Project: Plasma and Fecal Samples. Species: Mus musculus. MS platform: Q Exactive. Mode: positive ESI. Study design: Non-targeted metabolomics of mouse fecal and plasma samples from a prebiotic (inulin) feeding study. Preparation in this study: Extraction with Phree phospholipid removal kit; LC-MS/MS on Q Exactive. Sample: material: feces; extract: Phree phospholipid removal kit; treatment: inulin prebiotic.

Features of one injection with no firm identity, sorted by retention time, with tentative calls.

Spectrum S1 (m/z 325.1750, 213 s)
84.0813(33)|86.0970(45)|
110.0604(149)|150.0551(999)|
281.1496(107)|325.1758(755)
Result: Formula candidates: C16H25N2O5+ (84% of fragment height). Top candidate: [M+H]+ of C16H24N2O5. If C16H25N2O5+: peaks explained: 281.1496 C14H21N2O4+, 150.0551 C8H8NO2+, 110.0604 C6H8NO+, 86.0970 C5H12N+.

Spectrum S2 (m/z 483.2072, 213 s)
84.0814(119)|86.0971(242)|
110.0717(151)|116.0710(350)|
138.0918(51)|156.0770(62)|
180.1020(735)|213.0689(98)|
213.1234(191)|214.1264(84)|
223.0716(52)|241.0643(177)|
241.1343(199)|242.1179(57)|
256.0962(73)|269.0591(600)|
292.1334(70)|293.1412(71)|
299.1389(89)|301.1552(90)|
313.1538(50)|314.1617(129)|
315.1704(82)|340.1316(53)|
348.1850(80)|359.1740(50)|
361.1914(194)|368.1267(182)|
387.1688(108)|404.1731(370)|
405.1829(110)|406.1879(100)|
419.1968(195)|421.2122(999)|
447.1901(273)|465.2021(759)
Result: Reads as calcium adduct ion (CaC18H36N4O7Na+).

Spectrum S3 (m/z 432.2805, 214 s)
87.0447(52) [C4H7O2+]|89.0603(999) [C4H9O2+ (piece *CCOCCO)]|
133.0861(712) [C6H13O3+ (piece *CCOCCOCCO)]|177.1122(209) [C8H17O4+ (piece *CCOCCOCCOCCO)]|
221.1383(42) [C10H21O5+ (piece *CCOCCOCCOCCOCCO)]|415.2538(210) [C18H39O10+ (loss of NH3)]
Result: Likely Nonaethylene glycol, OCCOCCOCCOCCOCCOCCOCCOCCOCCO (C18H38O10, [M+NH4]+).
Ranked candidates for C18H38O10 [M+NH4]+: Nonaethylene glycol, OCCOCCOCCOCCOCCOCCOCCOCCOCCO, p=0.88 | other, p=0.12

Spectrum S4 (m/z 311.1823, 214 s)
84.0814(6)|263.1617(89) [C14H24NaO3+ (loss of CH4O2)]|
265.1532(5)|270.1020(6)|
288.1117(6)|293.1374(15)|
293.1718(166) [C15H26NaO4+ (loss of H2O)]|311.1823(999) [C15H28NaO5+ (precursor)]
Result: Best ion formula, uncertain: C15H28NaO5+.

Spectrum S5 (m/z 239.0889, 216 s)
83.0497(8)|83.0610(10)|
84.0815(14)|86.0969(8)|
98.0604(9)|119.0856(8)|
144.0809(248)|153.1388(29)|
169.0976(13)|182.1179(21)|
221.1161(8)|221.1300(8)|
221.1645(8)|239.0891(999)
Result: Best ion formula, uncertain: C10H16NaO5+. This ion alone may not settle the call.

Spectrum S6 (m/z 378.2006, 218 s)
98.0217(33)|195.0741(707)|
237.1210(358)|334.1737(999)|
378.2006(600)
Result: Formula candidates: C17H29N3NaO5+ (97% of fragment height).

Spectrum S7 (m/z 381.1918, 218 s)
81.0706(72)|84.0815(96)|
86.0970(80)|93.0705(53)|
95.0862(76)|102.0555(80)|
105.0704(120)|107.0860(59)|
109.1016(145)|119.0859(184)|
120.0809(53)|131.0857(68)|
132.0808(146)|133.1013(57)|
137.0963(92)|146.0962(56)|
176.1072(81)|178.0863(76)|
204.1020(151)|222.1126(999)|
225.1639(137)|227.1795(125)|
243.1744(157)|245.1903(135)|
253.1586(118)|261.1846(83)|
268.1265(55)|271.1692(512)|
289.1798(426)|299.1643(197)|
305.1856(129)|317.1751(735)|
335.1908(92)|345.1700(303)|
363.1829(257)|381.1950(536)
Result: Losses from the precursor: H2O to 363.1829, 2 H2O to 345.1700, CH2O2 + H2O to 317.1751. Formula candidates: C21H25N4O3+ (100% of fragment height). Top candidate: [M+H]+ of C21H24N4O3. If C21H25N4O3+: assigned ions: 363.1829 C21H23N4O2+, 345.1700 C21H21N4O+, 299.1643 C19H23O3+, 271.1692 C18H23O2+, 253.1586 C18H21O+, 243.1744 C17H23O+, 227.1795 C17H23+, 225.1639 C17H21+, 222.1126 C12H16NO3+, 204.1020 C12H14NO2+, 178.0863 C10H12NO2+, 176.1072 C11H14NO+, 146.0962 C10H12N+, 137.0963 C9H13O+, 133.1013 C10H13+, 132.0808 C9H10N+, 131.0857 C10H11+, 120.0809 C8H10N+, 119.0859 C9H11+, 109.1016 C8H13+, 107.0860 C8H11+, 105.0704 C8H9+, 102.0555 C4H8NO2+, 95.0862 C7H11+, 93.0705 C7H9+, 86.0970 C5H12N+, 84.0815 C5H10N+, 81.0706 C6H9+.

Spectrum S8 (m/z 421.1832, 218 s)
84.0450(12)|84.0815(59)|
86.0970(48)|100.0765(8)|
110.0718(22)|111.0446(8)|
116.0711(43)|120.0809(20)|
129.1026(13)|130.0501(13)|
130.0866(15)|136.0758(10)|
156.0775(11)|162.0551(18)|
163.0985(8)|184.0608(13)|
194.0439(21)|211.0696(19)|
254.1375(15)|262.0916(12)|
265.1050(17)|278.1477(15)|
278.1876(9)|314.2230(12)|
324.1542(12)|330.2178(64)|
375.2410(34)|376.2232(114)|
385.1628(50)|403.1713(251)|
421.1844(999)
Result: Losses from the precursor: 2 H2O to 385.1628. By mass alone: 130.0866 C6H12NO2+, 130.0501 C5H8NO3+, 129.1026 C6H13N2O+, 120.0809 C8H10N+, 116.0711 C5H10NO2+, 86.0970 C5H12N+, 84.0815 C5H10N+. Often a marker: 86.0970 (leucine or isoleucine immonium), 84.0815 (lysine or pipecolate immonium); isomers are possible.

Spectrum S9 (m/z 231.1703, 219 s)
86.0970(999) [C5H12N+ (loss of C6H11NO3)]|132.1021(228) [C6H14NO2+ (loss of C5H9NO)]|
165.1208(32)|185.1631(87)|
188.1233(68)|231.1707(225) [C11H23N2O3+ (precursor)]
Result: [M+H]+ of C11H22N2O3; a weak lead is H-Ile-Val-OH, CCC(C)C(N)C(=O)NC(C(=O)O)C(C)C or something close to it.
Ranked candidates for C11H22N2O3 [M+H]+: H-Ile-Val-OH, CCC(C)C(N)C(=O)NC(C(=O)O)C(C)C, p=0.50 | Leucylvaline, CC(C)CC(N)C(=O)NC(C(=O)O)C(C)C, p=0.06 | other, p=0.44

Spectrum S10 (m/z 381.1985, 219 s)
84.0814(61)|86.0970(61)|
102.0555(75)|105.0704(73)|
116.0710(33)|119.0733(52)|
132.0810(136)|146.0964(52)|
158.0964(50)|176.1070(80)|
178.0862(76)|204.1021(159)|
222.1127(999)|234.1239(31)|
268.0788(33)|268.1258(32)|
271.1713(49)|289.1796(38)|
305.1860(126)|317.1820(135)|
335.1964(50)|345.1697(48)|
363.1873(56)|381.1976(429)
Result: Losses from the precursor: CH2O2 + H2O to 317.1820. By mass alone: 146.0964 C10H12N+, 132.0810 C9H10N+, 105.0704 C8H9+, 102.0555 C4H8NO2+, 86.0970 C5H12N+, 84.0814 C5H10N+. Formula candidates: C14H29N4O8+ (80% of fragment height).

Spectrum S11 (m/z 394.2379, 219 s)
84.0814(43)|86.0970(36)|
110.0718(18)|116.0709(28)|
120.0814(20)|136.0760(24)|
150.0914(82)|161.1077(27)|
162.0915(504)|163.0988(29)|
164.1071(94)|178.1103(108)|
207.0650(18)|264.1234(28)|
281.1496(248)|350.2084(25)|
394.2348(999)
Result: By mass alone: 161.1077 C10H13N2+, 150.0914 C9H12NO+, 116.0709 C5H10NO2+, 86.0970 C5H12N+, 84.0814 C5H10N+.

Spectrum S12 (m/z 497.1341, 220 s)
76.0222(751) [C2H6NS+]|84.0450(89) [C4H6NO+]|
130.0500(932) [C5H8NO3+]|142.0322(81) [C6H8NOS+]|
143.0275(59) [C5H7N2OS+]|148.0394(483) [C8H6NO2+]|
155.0816(30)|162.0220(158) [C5H8NO3S+]|
162.0369(32)|170.0271(81) [C7H8NO2S+]|
172.0605(409) [C7H10NO4+]|179.0486(254)|
179.0807(36)|183.0588(35)|
187.0536(34)|189.0329(407)|
211.0537(33)|229.0641(177)|
233.0591(44)|245.0591(40)|
247.0747(409)|257.0592(79)|
275.0696(999)|282.0906(41) [C12H16N3O3S+]|
332.0910(32)|350.1016(117) [C12H20N3O7S+ (loss of C8H5NO2)]|
378.1118(75) [C17H20N3O5S+ (loss of C3H5NO4)]|422.1017(36)|
468.2759(30)
Result: Ion C20H25N4O9S+, likely [M+H]+ of C20H24N4O9S; structure open. Class: Carboxylic acids and derivatives.

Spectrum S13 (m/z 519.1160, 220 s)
184.0040(59)|194.0424(120) [C7H9NNaO4+]|
201.0634(87) [C9H10N2NaO2+]|212.0530(41)|
281.0743(30)|297.0514(76)|
304.0726(503)|315.0619(94)|
338.0956(65)|475.1259(999) [C19H24N4NaO7S+ (loss of CO2)]
Result: Ion C20H24N4NaO9S+, likely [M+Na]+ of C20H24N4O9S; structure open. This ion alone may not settle the call.

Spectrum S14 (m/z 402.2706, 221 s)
84.0814(72)|86.0971(81)|
87.0447(124) [C4H7O2+]|89.0603(999) [C4H9O2+]|
116.0712(64)|131.0709(39)|
133.0861(691) [C6H13O3+]|175.1221(50)|
177.1124(209) [C8H17O4+]|221.1376(30)|
327.2015(69) [C14H31O8+ (loss of C3H9NO)]|356.1978(41)|
384.1927(125)|385.2434(158) [C17H37O9+ (loss of NH3)]
Result: Ion C17H40NO9+, likely [M+NH4]+ of C17H36O9; structure open. Class: Organooxygen compounds. This scan alone may not settle the call.
Ranked candidates for C17H36O9 [M+NH4]+: COCCOCCOCCOCCOCCOCCOCCOCCO, p=0.19 | OCCOCCOCCOCCCOCCOCCOCCOCCO (in silico), p=0.05 | other, p=0.76

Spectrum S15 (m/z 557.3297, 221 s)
84.0814(71) [C5H10N+]|86.0970(24)|
98.0971(46) [C6H12N+]|100.0762(20)|
112.1125(203) [C7H14N+]|116.0709(25)|
129.1388(169) [C7H17N2+]|151.0755(57) [C9H11O2+]|
155.1179(52) [C8H15N2O+]|163.0756(24)|
191.0703(675) [C11H11O3+]|222.1128(43) [C12H16NO3+]|
247.1440(46) [C14H19N2O2+]|248.1282(152) [C14H18NO3+]|
293.1864(42) [C16H25N2O3+]|319.1653(34) [C17H23N2O4+]|
319.2022(60) [C18H27N2O3+]|376.2230(37) [C20H30N3O4+ (loss of C10H15NO2)]|
378.2388(53) [C20H32N3O4+ (loss of C10H13NO2)]|393.2467(104) [C29H31N+•]|
540.3083(39) [C30H42N3O6+ (loss of NH3)]|557.3342(999) [C30H45N4O6+ (precursor)]
Result: Best ion formula, uncertain: C30H45N4O6+.

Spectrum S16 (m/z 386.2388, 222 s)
84.0814(85)|86.0970(253)|
87.0447(229) [C4H7O2+]|89.0603(999) [C4H9O2+]|
98.0970(34)|110.0718(31)|
113.0601(376) [C6H9O2+]|116.0710(205)|
118.0656(31)|120.0809(32)|
131.0704(60) [C6H11O3+]|133.0861(598) [C6H13O3+]|
146.0600(48)|175.0971(35)|
177.1123(347) [C8H17O4+]|191.0813(37)|
228.1595(34)|265.1628(31)|
283.1749(44) [C12H27O7+ (loss of C4H9NO2)]|351.2014(299) [C16H31O8+ (loss of H2O + NH3)]
Result: The ion is C16H36NO9+. This scan alone may not settle the call.
